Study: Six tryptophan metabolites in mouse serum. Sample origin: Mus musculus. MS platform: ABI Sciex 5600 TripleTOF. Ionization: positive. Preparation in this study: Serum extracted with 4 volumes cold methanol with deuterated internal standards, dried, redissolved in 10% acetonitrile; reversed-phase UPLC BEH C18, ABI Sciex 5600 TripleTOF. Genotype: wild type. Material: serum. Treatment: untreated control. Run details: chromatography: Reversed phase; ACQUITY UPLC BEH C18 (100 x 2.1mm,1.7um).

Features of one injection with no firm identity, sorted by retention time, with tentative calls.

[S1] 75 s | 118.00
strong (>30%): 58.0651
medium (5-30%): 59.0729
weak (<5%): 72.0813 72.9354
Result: Likely inorganic or metal-containing ion. This scan alone may not settle the call.

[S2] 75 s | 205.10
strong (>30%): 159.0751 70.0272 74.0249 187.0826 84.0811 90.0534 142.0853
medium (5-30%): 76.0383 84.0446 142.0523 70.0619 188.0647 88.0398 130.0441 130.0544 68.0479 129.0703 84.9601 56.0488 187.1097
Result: Likely inorganic or metal-containing ion. This scan alone may not settle the call.

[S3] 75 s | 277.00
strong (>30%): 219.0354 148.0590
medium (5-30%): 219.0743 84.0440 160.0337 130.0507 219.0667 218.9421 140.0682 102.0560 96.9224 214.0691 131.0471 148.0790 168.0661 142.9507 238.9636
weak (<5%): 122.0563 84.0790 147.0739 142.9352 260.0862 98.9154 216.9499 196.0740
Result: Likely inorganic or metal-containing ion. This scan alone may not settle the call.

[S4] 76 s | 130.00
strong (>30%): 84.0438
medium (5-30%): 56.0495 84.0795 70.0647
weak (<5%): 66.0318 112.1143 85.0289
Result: Likely inorganic or metal-containing ion. This scan alone may not settle the call.

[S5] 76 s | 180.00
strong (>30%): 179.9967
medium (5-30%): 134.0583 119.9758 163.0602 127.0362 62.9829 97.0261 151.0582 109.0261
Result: Likely inorganic or metal-containing ion. This scan alone may not settle the call.

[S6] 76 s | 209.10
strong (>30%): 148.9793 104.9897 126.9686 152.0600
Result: Likely inorganic or metal-containing ion. This scan alone may not settle the call.

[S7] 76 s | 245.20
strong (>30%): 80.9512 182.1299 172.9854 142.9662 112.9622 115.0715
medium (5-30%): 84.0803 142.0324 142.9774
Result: Likely inorganic or metal-containing ion. This scan alone may not settle the call.

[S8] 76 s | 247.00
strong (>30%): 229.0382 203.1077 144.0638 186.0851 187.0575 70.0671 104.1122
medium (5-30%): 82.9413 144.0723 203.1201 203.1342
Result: Likely inorganic or metal-containing ion. This scan alone may not settle the call.

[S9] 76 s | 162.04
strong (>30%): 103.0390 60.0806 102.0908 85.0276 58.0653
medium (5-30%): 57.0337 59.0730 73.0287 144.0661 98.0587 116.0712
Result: Unknown.

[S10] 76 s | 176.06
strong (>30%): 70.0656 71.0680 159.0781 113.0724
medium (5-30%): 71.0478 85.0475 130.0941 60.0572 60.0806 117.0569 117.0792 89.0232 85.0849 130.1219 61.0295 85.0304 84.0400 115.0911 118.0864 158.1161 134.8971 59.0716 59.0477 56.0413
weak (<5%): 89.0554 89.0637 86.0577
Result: Likely inorganic or metal-containing ion. This scan alone may not settle the call.

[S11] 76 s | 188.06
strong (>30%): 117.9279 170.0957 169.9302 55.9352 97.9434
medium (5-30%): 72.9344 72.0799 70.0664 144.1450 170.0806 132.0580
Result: Likely inorganic or metal-containing ion. This scan alone may not settle the call.

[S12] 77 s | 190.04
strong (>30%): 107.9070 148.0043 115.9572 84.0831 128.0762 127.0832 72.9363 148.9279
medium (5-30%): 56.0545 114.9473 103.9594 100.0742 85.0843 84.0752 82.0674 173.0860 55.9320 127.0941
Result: Likely inorganic or metal-containing ion. This scan alone may not settle the call.

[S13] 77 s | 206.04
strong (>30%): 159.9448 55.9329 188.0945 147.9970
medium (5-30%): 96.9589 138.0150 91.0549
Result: Likely inorganic or metal-containing ion. This scan alone may not settle the call.

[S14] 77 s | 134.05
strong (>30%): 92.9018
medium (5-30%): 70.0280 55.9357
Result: Likely inorganic or metal-containing ion. This scan alone may not settle the call.

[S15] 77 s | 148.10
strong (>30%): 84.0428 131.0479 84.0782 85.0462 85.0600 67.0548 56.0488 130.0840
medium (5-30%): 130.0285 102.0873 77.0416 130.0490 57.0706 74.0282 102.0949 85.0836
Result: Likely inorganic or metal-containing ion. This scan alone may not settle the call. The spectrum may be mixed.

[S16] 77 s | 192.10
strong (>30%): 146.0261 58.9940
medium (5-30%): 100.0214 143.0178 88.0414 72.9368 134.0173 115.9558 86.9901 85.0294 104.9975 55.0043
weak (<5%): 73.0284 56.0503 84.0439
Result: Likely inorganic or metal-containing ion. This scan alone may not settle the call.

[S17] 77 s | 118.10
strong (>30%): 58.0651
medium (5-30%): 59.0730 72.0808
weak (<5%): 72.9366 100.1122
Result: No confident match or formula.

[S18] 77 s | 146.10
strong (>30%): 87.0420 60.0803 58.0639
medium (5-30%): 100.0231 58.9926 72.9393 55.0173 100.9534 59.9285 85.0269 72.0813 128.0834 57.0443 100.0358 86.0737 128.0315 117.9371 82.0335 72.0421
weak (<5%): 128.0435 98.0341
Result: Likely inorganic or metal-containing ion. This scan alone may not settle the call.

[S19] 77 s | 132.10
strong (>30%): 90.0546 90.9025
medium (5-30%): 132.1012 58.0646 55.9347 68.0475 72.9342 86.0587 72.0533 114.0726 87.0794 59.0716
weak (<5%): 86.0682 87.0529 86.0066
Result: Not annotated. The spectrum may be mixed.
